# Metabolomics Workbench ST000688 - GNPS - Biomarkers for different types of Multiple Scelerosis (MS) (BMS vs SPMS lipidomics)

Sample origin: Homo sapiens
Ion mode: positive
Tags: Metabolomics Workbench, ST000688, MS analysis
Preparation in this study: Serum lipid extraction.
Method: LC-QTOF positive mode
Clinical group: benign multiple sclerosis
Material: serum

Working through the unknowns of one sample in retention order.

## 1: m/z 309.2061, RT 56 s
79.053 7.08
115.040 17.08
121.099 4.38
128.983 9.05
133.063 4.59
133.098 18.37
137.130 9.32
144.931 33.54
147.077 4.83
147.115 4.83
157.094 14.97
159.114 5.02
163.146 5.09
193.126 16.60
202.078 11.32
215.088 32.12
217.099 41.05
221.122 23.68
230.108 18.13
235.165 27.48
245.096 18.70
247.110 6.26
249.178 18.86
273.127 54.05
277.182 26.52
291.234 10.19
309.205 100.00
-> Ion formula probably C18H29O4+. This scan alone may not settle the call.

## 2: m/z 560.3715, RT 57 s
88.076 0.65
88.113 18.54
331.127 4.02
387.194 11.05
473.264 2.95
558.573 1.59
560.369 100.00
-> Fragments with one fitting formula: 88.113 C5H14N+. Ranked ion formulas (unconfirmed): C29H55NO7P+ 0.41. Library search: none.

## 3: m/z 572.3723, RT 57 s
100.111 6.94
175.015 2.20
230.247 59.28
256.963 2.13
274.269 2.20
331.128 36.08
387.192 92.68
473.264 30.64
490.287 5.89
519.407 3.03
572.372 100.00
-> Ranked ion formulas (unconfirmed): C30H55NO7P+ 0.59. If right, neutral C30H54NO7P, [M+H]+. Assuming C30H55NO7P+: peaks explained: 490.287 C24H45NO7P+, 473.264 C24H42O7P+, 387.192 C19H32O6P+, 331.128 C15H24O6P+, 230.247 C14H32NO+, 100.111 C6H14N+. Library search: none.

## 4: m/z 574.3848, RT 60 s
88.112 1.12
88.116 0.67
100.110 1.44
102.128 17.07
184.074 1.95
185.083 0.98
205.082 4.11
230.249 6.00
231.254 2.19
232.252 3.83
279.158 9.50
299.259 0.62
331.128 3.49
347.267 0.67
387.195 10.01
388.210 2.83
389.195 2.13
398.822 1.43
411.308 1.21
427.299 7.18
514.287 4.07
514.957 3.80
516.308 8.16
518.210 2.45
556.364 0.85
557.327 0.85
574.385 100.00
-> Fragments with one fitting formula: 102.128 C6H16N+, 88.112 C5H14N+. No formula scored well. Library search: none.

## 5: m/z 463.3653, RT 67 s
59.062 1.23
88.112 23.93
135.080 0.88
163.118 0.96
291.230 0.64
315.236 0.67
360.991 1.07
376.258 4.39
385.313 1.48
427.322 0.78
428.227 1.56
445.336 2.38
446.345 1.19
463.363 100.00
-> Fragments with one fitting formula: 88.112 C5H14N+. Ranked ion formulas (unconfirmed): C26H47N4O3+ 0.21. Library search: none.

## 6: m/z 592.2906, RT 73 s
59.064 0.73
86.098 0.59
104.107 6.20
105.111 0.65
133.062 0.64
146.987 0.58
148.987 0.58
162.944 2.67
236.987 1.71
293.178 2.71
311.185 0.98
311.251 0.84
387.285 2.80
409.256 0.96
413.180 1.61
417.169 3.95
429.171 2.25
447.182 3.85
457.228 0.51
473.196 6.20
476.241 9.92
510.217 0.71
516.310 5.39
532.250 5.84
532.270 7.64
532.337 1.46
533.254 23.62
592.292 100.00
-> Neutral losses: C2H4O2 to 532.270. Fragments with one fitting formula: 104.107 C5H14NO+. No formula scored well. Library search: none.

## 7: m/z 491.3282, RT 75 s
86.095 0.90
104.106 1.75 C5H14NO+
124.999 1.79
166.063 1.81 C5H13NO3P+
184.072 13.65 C5H15NO4P+
323.109 0.58
377.264 0.59
379.168 2.69
387.254 1.32
389.184 0.51
405.270 0.65
430.306 0.58 C23H45NO4P+ (CH3NO2 lost)
431.249 0.76
431.350 1.61
432.223 1.41
435.229 3.22
437.340 0.95
446.241 0.82
455.350 1.15
473.363 3.71
474.271 1.08
489.737 1.55
491.323 100.00 C24H48N2O6P+ precursor
-> Likely the lipid SM 19:2;O2 (C24H47N2O6P, [M+H]+).

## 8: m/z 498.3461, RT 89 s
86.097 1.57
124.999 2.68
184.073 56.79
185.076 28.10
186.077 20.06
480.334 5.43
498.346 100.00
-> Ion formula probably C24H51NO7P+. What was isolated is the M+2 isotope of that ion.

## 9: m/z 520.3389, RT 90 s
86.097 1.58 C5H12N+
104.107 8.82 C5H14NO+
124.999 2.18 C2H6O4P+
146.981 1.00
184.073 39.21 C5H15NO4P+
258.109 1.05
315.280 1.11
337.274 1.42
443.256 0.80
461.254 3.55
502.329 13.31 C26H49NO6P+ (H2O lost)
518.669 0.98
520.339 100.00 C26H51NO7P+ precursor
-> Tentatively the lipid LPC 18:2 (C26H50NO7P, [M+H]+).

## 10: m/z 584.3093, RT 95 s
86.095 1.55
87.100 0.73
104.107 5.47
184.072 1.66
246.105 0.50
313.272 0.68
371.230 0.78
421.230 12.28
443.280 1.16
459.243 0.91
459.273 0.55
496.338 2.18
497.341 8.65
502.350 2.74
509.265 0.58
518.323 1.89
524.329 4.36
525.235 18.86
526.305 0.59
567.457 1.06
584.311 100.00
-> Neutral losses: C3H9N to 525.235. Fragments with one fitting formula: 104.107 C5H14NO+, 86.095 C5H12N+. No formula scored well. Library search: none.

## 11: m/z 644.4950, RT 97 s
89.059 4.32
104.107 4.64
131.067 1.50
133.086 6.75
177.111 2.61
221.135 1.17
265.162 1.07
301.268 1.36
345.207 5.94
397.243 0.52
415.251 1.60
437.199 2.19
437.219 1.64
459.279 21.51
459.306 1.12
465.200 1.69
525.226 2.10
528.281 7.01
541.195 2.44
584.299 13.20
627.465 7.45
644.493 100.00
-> Neutral losses: NH3 to 627.465. Fragments with one fitting formula: 104.107 C5H14NO+, 89.059 C4H9O2+. No formula scored well. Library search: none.

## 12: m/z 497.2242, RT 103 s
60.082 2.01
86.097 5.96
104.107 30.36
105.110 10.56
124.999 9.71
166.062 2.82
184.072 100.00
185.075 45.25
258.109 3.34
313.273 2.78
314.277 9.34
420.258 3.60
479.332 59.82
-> Fragments with one fitting formula: 104.107 C5H14NO+, 86.097 C5H12N+. No formula scored well. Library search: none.

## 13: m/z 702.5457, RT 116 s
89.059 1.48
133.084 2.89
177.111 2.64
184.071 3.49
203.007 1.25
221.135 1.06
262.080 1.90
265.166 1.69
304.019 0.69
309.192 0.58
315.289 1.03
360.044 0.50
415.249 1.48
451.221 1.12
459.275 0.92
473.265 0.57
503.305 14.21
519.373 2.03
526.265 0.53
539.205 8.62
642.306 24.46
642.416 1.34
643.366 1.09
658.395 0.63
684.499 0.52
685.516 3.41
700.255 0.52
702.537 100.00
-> Neutral losses: NH3 to 685.516. Fragments with one fitting formula: 89.059 C4H9O2+. No formula scored well. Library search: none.

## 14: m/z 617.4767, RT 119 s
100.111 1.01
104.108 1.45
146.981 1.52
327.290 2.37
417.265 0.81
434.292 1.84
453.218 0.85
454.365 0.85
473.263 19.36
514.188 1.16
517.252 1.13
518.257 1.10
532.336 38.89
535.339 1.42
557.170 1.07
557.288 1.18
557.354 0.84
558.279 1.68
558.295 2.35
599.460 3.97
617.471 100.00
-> Ion formula probably C36H66NaO6+. This ion alone may not settle the call.

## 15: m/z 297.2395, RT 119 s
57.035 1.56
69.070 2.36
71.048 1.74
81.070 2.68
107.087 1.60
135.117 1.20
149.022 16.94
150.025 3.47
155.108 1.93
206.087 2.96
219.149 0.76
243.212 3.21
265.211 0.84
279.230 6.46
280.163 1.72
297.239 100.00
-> Fragments with one fitting formula: 81.070 C6H9+, 69.070 C5H9+. Ranked ion formulas (unconfirmed): C16H34NaO3+ 0.13. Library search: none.

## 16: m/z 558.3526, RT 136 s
104.107 4.92 C5H14NO+
146.982 1.61 C2H5NaO4P+
155.071 1.32
201.150 0.75
225.189 1.59
291.160 1.81 C17H23O4+
301.215 4.14
302.209 5.98
311.291 1.40 C20H39O2+
353.307 2.49
411.327 1.61
438.213 5.42
455.265 2.26
456.218 2.83
469.406 2.29
474.230 1.73
499.231 1.77
499.278 33.47 C24H45NaO7P+ (C3H9N lost)
505.422 9.06
523.432 1.82
540.458 1.85
541.446 6.16
558.351 100.00 C27H54NNaO7P+ precursor
-> Likely the lipid LPC 19:1 (C27H54NO7P, [M+Na]+). This scan alone may not settle the call.

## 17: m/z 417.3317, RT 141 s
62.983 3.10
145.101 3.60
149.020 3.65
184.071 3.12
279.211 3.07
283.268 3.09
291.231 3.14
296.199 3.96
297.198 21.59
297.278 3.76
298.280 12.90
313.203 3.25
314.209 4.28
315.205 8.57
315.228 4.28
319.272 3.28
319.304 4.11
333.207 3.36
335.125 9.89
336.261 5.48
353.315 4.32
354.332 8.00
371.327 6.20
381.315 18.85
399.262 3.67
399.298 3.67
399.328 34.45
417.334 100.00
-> Neutral losses: CH2O2 to 371.327, CH2O2 + H2O to 353.315. Fragments with one fitting formula: 145.101 C11H13+. No formula scored well. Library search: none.

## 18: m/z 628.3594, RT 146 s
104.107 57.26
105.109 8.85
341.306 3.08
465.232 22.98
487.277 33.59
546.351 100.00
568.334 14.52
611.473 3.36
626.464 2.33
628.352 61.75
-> Neutral losses: C2H4O2 to 568.334. Fragments with one fitting formula: 104.107 C5H14NO+. Ranked ion formulas (unconfirmed): C32H55NO9P+ 0.08. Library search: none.

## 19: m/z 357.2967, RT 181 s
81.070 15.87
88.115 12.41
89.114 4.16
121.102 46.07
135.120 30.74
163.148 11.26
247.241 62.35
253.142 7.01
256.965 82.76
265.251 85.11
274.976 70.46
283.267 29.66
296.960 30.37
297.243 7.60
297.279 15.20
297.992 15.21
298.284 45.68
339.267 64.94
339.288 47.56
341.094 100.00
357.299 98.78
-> Composition C21H41O4+; not identified further. This scan alone may not settle the call.
